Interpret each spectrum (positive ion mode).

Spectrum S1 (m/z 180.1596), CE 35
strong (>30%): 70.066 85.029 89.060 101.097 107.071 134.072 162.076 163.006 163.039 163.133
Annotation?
Best ion formula, uncertain: C8H22NO3+. Eluted at 535 s.

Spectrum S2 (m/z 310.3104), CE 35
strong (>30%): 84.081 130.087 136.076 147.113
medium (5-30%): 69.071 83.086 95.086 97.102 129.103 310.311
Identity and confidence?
Composition C20H40NO+; not identified further. Eluted at 536 s.

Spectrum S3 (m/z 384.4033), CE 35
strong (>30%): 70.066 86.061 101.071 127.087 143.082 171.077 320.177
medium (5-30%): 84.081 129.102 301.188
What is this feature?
Low-mass fragments fit 171.077 C7H11N2O3+, 143.082 C6H11N2O2+, 129.102 C6H13N2O+, 127.087 C6H11N2O+, 101.071 C4H9N2O+, 86.061 C4H8NO+, 84.081 C5H10N+, 70.066 C4H8N+. Often a marker: 84.081 (lysine or pipecolate immonium), 70.066 (proline immonium); isomers are possible. Eluted at 537 s.

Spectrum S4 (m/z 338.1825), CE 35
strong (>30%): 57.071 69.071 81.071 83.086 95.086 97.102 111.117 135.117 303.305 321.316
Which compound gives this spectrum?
Low-mass fragments fit 135.117 C10H15+, 111.117 C8H15+, 97.102 C7H13+, 95.086 C7H11+, 83.086 C6H11+, 81.071 C6H9+, 69.071 C5H9+. The spectrum may be mixed. Eluted at 539 s.

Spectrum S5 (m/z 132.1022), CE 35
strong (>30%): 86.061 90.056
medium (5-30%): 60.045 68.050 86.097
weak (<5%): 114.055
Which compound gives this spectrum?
[M+H]+ of C6H13NO2; a weak lead is Leucine, CC(C)CC(N)C(=O)O or something close to it. Class: Carboxylic acids and derivatives. Confidence 0.55. The spectrum may be mixed. Eluted at 539 s.
Peaks:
- 60.045: C2H6NO+ (C4H8O lost)
- 68.050: C4H6N+ (C2H8O2 lost)
- 86.061: C4H8NO+ (C2H6O lost)
- 86.097: C5H12N+ (CH2O2 lost)
- 90.056: C3H8NO2+ (C3H6 lost)
Ranked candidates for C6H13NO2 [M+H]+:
- Leucine, CC(C)CC(N)C(=O)O 0.55
- Isoleucine, CCC(C)C(N)C(=O)O 0.04
- not listed 0.41

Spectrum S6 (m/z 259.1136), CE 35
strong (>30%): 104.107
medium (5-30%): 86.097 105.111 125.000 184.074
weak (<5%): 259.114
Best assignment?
Composition C8H21NO6P+; not identified further. Class: Glycerophospholipids. What was isolated is the M+1 isotope of that ion. Confidence 0.98. Eluted at 541 s.

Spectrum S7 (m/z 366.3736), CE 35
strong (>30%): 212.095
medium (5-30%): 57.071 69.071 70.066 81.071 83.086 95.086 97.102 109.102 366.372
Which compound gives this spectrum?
Best ion formula, uncertain: C24H48NO+. Much of the strong signal is not assigned to this ion. Eluted at 541 s.

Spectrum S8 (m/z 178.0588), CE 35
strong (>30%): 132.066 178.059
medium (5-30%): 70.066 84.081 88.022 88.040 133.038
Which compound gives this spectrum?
Best ion formula, uncertain: C6H9N3NaO2+. Eluted at 542 s.

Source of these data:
Organism or sample type: Bacteroides thetaiotaomicron
Mass spectrometer: Thermo Q-Exactive HF
Material: microbial cells
Time: 24 h
Strain: ATCC 29148
Method: HILIC-HRMS
Treatment: 13C-labelled inulin tracer
This injection: sample source: Bacteroides thetaiotaomicron cells
Study: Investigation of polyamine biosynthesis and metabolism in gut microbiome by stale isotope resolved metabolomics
